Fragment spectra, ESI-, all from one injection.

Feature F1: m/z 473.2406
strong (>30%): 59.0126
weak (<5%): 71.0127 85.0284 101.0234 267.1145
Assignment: Ranked ion formulas (unconfirmed): C24H33N4O6- (score 0.17, explains 96%). CE 27.5.

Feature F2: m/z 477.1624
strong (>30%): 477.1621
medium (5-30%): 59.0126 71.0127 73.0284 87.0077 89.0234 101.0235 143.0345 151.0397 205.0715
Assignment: Ion C20H29O13-, likely [M-H]- of C20H30O13; structure open. CE 27.5.

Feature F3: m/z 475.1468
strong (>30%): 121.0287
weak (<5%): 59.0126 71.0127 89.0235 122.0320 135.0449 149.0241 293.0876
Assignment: Ranked ion formulas (unconfirmed): C21H23N4O9- (score 0.19, explains 87%). CE 27.5.

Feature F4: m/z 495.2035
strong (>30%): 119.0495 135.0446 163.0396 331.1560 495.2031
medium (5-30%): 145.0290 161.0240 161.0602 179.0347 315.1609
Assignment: Best ion formula, uncertain: C28H31O8-. Confidence 0.53. CE 27.5.
Peaks: 119.0495 C8H7O-; 135.0446 C8H7O2-; 145.0290 C9H5O2-; 161.0240 C9H5O3-; 161.0602 C10H9O2-; 163.0396 C9H7O3-; 179.0347 C9H7O4-; 315.1609 C19H23O4- loss of C9H8O4; 331.1560 C19H23O5- loss of C9H8O3; 495.2031 C28H31O8- (precursor)

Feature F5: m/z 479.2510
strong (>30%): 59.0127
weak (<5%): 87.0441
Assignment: Best ion formula, uncertain: C22H39O11-. CE 27.5.

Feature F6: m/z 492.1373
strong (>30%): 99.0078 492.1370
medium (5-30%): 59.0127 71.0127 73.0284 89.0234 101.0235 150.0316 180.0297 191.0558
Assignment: Ranked ion formulas (unconfirmed): C20H22N5O10- (score 0.12, explains 94%). By mass alone: 150.0316 C6H4N3O2-. CE 27.5.

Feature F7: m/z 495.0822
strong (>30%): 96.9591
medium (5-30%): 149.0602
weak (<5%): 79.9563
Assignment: Reads as inorganic or metal-containing ion. Confidence 0.65. CE 27.5.

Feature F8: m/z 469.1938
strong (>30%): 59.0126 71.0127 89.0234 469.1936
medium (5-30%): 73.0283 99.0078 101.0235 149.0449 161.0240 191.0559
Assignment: Ranked ion formulas (unconfirmed): C20H29N4O9- (score 0.10, explains 89%). CE 27.5.

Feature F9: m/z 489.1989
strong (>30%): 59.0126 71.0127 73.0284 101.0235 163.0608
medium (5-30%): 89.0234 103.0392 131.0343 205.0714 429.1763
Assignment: Ranked ion formulas (unconfirmed): C23H29N4O8- (score 0.13, explains 89%). CE 27.5.

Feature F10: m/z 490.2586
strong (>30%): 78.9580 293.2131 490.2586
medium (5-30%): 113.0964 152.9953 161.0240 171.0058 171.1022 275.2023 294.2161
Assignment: Tentatively the lipid LPE 18:3;O (C23H42NO8P, [M-H]-). Confidence 0.85. CE 27.5.
Peaks: 113.0964 C7H13O-; 152.9953 C3H6O5P-; 161.0240 C9H5O3-; 171.0058 C3H8O6P-; 171.1022 C9H15O3-; 275.2023 C18H27O2-; 293.2131 C18H29O3- loss of C5H12NO5P; 490.2586 C23H41NO8P- (precursor)

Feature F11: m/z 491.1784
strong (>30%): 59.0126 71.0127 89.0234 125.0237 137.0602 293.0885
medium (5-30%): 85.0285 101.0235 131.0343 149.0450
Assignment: Ranked ion formulas (unconfirmed): C22H27N4O9- (score 0.13, explains 97%). CE 27.5.

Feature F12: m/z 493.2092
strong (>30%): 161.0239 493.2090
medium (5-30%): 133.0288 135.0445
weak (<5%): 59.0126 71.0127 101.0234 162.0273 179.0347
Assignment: Ranked ion formulas (unconfirmed): C26H29N4O6- (score 0.27, explains 93%). CE 27.5.

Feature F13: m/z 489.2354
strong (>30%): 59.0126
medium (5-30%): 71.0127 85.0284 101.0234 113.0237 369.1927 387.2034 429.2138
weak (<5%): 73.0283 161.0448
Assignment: Ranked ion formulas (unconfirmed): C24H33N4O7- (score 0.12, explains 91%). Precursor loses C2H4O2 to 429.2138. CE 27.5.

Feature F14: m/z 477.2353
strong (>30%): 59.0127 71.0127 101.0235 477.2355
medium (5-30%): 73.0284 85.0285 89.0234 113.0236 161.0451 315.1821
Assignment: Ranked ion formulas (unconfirmed): C23H33N4O7- (score 0.15, explains 90%). Precursor loses C6H10O5 to 315.1821. CE 27.5.

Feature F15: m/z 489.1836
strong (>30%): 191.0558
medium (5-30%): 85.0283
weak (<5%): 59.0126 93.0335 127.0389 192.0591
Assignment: Ranked ion formulas (unconfirmed): C19H29N4O11- (score 0.14, explains 91%). CE 27.5.

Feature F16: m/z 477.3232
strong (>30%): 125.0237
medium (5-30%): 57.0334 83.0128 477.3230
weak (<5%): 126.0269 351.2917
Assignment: Ranked ion formulas (unconfirmed): C29H41N4O2- (score 0.11, explains 80%). CE 27.5.

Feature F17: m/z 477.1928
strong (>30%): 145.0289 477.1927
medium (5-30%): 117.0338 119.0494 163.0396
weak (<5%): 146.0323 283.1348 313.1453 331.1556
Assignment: No confident match or formula. CE 27.5.

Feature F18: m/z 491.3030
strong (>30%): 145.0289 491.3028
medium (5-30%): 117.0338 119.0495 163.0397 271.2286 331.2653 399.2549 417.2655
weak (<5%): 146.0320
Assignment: Ranked ion formulas (unconfirmed): C29H39N4O3- (score 0.16, explains 81%). CE 27.5.

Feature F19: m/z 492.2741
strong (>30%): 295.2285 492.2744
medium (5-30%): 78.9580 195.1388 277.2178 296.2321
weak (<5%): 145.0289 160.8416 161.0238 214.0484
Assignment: Tentatively the lipid LPE 18:2;O (C23H44NO8P, [M-H]-). Confidence 0.89. CE 27.5.
Peaks: 145.0289 C9H5O2-; 195.1388 C12H19O2-; 214.0484 C5H13NO6P-; 277.2178 C18H29O2-; 295.2285 C18H31O3- loss of C5H12NO5P; 492.2744 C23H43NO8P- (precursor)

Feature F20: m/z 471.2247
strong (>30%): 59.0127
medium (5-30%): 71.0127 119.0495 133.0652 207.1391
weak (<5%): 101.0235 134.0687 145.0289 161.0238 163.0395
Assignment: Ranked ion formulas (unconfirmed): C24H31N4O6- (score 0.13, explains 80%). CE 27.5.

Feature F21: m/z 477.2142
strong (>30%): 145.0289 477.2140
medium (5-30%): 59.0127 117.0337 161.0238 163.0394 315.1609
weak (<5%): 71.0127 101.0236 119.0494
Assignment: Ranked ion formulas (unconfirmed): C26H29N4O5- (score 0.19, explains 88%). Precursor loses C6H10O5 to 315.1609. CE 27.5.

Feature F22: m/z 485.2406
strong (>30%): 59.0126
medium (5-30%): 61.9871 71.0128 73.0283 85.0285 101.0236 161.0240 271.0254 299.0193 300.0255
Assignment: Ranked ion formulas (unconfirmed): C25H33N4O6- (score 0.10, explains 75%). CE 27.5.

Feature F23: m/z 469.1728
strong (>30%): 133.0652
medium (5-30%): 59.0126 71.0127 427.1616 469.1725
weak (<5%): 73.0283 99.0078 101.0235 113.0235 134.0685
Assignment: Ranked ion formulas (unconfirmed): C23H25N4O7- (score 0.30, explains 88%). CE 27.5.

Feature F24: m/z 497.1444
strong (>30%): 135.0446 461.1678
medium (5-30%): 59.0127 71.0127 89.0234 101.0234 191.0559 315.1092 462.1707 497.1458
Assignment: Tentatively Verbasoside, CC1OC(OC2C(O)C(CO)OC(OCCc3ccc(O)c(O)c3)C2O)C(O)C(O)C1O or a related isomer (C20H30O12, [M+Cl]-). Confidence 0.59. CE 27.5.
Peaks: 135.0446 C8H7O2-; 191.0559 C7H11O6-; 315.1092 C14H19O8- loss of C6H11ClO4; 461.1678 C20H29O12- loss of HCl; 497.1458 C20H30ClO12- (precursor)
Possible structures for C20H30O12 [M+Cl]- (probability): Verbasoside, CC1OC(OC2C(O)C(CO)OC(OCCc3ccc(O)c(O)c3)C2O)C(O)C(O)C1O, p=0.18; CC1OC(OC2C(O)C(CO)OC(O)C2OCCc2ccc(O)c(O)c2)C(O)C(O)C1O, p=0.06; something else, p=0.76

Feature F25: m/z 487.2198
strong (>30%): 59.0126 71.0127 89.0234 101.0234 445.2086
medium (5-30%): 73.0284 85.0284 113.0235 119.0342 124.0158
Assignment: Ranked ion formulas (unconfirmed): C24H31N4O7- (score 0.16, explains 94%). CE 27.5.

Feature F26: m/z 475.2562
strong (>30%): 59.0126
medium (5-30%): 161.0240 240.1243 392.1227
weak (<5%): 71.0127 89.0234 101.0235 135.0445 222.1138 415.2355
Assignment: Ranked ion formulas (unconfirmed): C24H35N4O6- (score 0.08, explains 86%). CE 27.5.

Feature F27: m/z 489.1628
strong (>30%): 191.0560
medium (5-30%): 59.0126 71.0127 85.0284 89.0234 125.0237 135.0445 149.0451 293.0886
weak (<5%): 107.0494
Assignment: Ranked ion formulas (unconfirmed): C22H25N4O9- (score 0.15, explains 90%). CE 27.5.

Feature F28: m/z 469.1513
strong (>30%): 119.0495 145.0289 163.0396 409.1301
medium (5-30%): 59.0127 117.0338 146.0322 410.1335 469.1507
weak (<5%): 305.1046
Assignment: Precursor loses C2H4O2 to 409.1301. CE 27.5.

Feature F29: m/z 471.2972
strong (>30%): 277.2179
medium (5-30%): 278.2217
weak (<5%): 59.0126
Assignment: Ion C25H43O8-, likely [M-H]- of C25H44O8; structure open. Confidence 0.72. CE 27.5.
Peaks: 277.2179 C18H29O2- loss of C7H14O6

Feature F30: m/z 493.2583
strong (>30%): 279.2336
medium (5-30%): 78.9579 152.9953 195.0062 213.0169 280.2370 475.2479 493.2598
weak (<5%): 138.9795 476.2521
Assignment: Ion C23H42O9P-, likely [M-H]- of C23H43O9P; structure open. Confidence 0.88. CE 27.5.
Peaks: 152.9953 C3H6O5P-; 195.0062 C5H8O6P-; 213.0169 C5H10O7P-; 279.2336 C18H31O2-; 475.2479 C23H40O8P- loss of H2O; 493.2598 C23H42O9P- (precursor)
Possible structures for C23H43O9P [M-H]- (probability): CCCCCC=CCC=CCCCCCCCC(=O)OCC(O)COP(=O)(O)OCC(O)O (in silico), p=0.14; CCCCCC=CCC=CCCCCCCCC(=O)OC(C(O)CO)C(O)COP(=O)(O)O (in silico), p=0.04; something else, p=0.82

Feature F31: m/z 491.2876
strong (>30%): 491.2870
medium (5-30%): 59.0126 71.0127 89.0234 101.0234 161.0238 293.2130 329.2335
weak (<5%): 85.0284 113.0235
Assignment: Ranked ion formulas (unconfirmed): C25H39N4O6- (score 0.40, explains 93%). CE 27.5.

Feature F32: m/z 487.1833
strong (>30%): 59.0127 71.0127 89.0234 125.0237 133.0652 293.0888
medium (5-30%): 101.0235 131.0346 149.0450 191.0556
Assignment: Ranked ion formulas (unconfirmed): C23H27N4O8- (score 0.14, explains 95%). CE 27.5.

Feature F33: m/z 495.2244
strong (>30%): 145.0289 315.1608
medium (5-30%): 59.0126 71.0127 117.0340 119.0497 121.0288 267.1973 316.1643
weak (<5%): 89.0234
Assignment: Ranked ion formulas (unconfirmed): C26H31N4O6- (score 0.13, explains 85%). Precursor loses C6H12O6 to 315.1608. CE 27.5.

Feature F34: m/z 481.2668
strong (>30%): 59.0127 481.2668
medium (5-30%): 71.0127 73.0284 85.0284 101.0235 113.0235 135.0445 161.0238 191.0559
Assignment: Ranked ion formulas (unconfirmed): C23H37N4O7- (score 0.35, explains 97%). CE 27.5.

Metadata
Species named by the depositors: Michelia maudiae
MS platform: Q Exactive
Project: Reference metabolome of Michelia maudiae, several tissues, redundant spectra removed
